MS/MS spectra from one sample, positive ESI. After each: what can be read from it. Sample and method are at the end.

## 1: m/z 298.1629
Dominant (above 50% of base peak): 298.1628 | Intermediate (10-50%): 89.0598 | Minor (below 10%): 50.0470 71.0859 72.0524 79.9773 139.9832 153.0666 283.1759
Ion formula C13H25NNaO5+; adduct and structure open. Another ion of the same compound would help confirm this. Retention time: 2.0 min.

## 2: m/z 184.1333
Dominant (above 50% of base peak): 149.0711 184.1334 [C10H18NO2+ (precursor)] | Intermediate (10-50%): 72.0447 [C3H6NO+ loss of C7H12O] 84.9599 107.0857 [C8H11+ loss of C2H7NO2] 117.9799 126.0550 [C6H8NO2+ loss of C4H10] 139.0755 [C8H11O2+ loss of C2H7N] 156.1385 [C9H18NO+ loss of CO] 167.0818
Ion formula C10H18NO2+; adduct and structure open. Another ion of the same compound would help confirm this. Estimated probability 0.97. Retention time: 2.2 min.

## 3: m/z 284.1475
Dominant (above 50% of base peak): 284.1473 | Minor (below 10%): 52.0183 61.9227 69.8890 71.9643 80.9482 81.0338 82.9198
Best ion formula, uncertain: C12H23NNaO5+. Another ion of the same compound would help confirm this. Retention time: 2.3 min.

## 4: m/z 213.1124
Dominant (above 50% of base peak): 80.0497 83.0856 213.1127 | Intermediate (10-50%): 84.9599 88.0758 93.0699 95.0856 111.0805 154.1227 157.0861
Best ion formula, uncertain: C11H17O4+. Retention time: 2.3 min.

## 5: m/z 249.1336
Dominant (above 50% of base peak): 83.0857 [C6H11+ loss of C5H10O6] 111.0805 [C7H11O+ loss of C4H10O5] 175.0967 [C8H15O4+ loss of C3H6O2] 213.1122 [C11H17O4+ loss of 2 H2O] 231.1230 [C11H19O5+ loss of H2O] | Intermediate (10-50%): 55.0548 [C4H7+ loss of C7H14O6] 95.0856 [C7H11+ loss of C4H10O6] 129.0909 [C7H13O2+ loss of C4H8O4] 157.0862 [C8H13O3+ loss of C3H8O3] 214.1158
Tentatively the lipid MG 8:1;O2 (C11H20O6, [M+H]+). Estimated probability 0.55. Retention time: 2.4 min.

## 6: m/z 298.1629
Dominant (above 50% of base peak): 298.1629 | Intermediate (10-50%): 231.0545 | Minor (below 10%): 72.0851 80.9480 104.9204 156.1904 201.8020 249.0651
Ion formula C13H25NNaO5+; adduct and structure open. Another ion of the same compound would help confirm this. Retention time: 2.5 min.

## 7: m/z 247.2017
Dominant (above 50% of base peak): 184.1334 [C10H18NO2+ loss of C2H9NO] | Intermediate (10-50%): 83.0857 [C6H11+ loss of C6H16N2O3] 185.1367 202.1438 [C10H20NO3+ loss of C2H7N] 213.1122 231.1230 | Minor (below 10%): 111.0805 [C7H11O+ loss of C5H16N2O2] 124.0871 157.0863 175.0965
Best ion formula, uncertain: C12H27N2O3+. Estimated probability 0.64. Retention time: 2.5 min.

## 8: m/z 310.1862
Dominant (above 50% of base peak): 155.1069 [C9H15O2+ loss of C4H13NO5] 173.1174 [C9H17O3+ loss of C4H11NO4] 275.1492 [C13H23O6+ loss of H2O + NH3] | Intermediate (10-50%): 67.0546 [C5H7+] 109.1013 [C8H13+] 229.1436 [C12H21O4+ loss of CH7NO3] 276.1524 | Minor (below 10%): 95.0859 [C7H11+] 137.0962 [C9H13O+ loss of C4H15NO6] 174.1208
Tentatively the lipid MG 10:1;O3 (C13H24O7, [M+NH4]+). Estimated probability 0.50. Retention time: 2.5 min.

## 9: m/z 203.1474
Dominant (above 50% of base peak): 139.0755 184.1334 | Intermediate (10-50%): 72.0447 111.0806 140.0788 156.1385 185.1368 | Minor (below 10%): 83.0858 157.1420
Ion C10H20NO3+, likely [M+H]+ of C10H19NO3; structure open. What was isolated is the M+1 isotope of that ion. Estimated probability 0.83. Retention time: 2.6 min.

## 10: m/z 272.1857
Dominant (above 50% of base peak): 198.1489 [C11H20NO2+ loss of C3H6O2] | Intermediate (10-50%): 72.0447 [C3H6NO+] 107.0856 [C8H11+ loss of C6H15NO4] 125.0961 [C8H13O+ loss of C6H13NO3] 135.0805 [C9H11O+ loss of C5H15NO3] 153.0912 [C9H13O2+ loss of C5H13NO2] 170.1539 [C10H20NO+ loss of C4H6O3] | Minor (below 10%): 79.0544 [C6H7+ loss of C8H19NO4] 199.1525 272.1856 [C14H26NO4+ (precursor)]
Ion C14H26NO4+, likely [M+H]+ of C14H25NO4; structure open. Estimated probability 0.74. Retention time: 2.7 min.

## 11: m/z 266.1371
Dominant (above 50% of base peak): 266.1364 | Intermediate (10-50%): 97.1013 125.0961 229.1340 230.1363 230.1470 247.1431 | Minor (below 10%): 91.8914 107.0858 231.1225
Low-mass fragments fit 125.0961 C8H13O+, 107.0858 C8H11+, 97.1013 C7H13+. No confident formula. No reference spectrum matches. Retention time: 2.7 min.

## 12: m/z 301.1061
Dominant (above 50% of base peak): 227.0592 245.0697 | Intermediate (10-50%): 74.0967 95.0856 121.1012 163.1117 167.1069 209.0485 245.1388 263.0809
Low-mass fragments fit 167.1069 C10H15O2+, 163.1117 C11H15O+, 121.1012 C9H13+, 95.0856 C7H11+, 74.0967 C4H12N+. No confident formula. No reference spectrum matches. Retention time: 2.8 min.

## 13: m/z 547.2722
Dominant (above 50% of base peak): 285.1310 [C12H22NaO6+] | Intermediate (10-50%): 169.0971 286.1341 | Minor (below 10%): 178.8499 285.2592 298.8838 427.1421 463.9836 489.7603 524.6832
Ion C24H44NaO12+, likely [2M+Na]+ of C12H22O6; structure open. Another ion of the same compound would help confirm this. Estimated probability 0.88. Retention time: 2.8 min.

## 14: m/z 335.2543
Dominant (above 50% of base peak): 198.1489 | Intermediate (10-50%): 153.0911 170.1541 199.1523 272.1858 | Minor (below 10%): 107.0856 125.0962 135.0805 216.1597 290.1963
Low-mass fragments fit 170.1541 C10H20NO+, 135.0805 C9H11O+, 125.0962 C8H13O+, 107.0856 C8H11+. No confident formula. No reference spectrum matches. Retention time: 2.8 min.

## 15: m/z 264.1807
Dominant (above 50% of base peak): 109.1013 [C8H13+ loss of C4H13NO5] 229.1437 [C12H21O4+ loss of H2O + NH3] | Intermediate (10-50%): 67.0546 [C5H7+ loss of C7H19NO5] 155.1067 [C9H15O2+ loss of C3H11NO3] 173.1173 [C9H17O3+ loss of C3H9NO2] 230.1470 | Minor (below 10%): 110.1047 119.0856 [C9H11+ loss of C3H15NO5] 137.0963 [C9H13O+ loss of C3H13NO4] 174.1208
Tentatively the lipid MG 9:1;O (C12H22O5, [M+NH4]+). Estimated probability 0.56. Retention time: 2.9 min.

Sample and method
Sample origin: Homo sapiens
Instrument: Q Exactive
Sample metadata: material: human milk
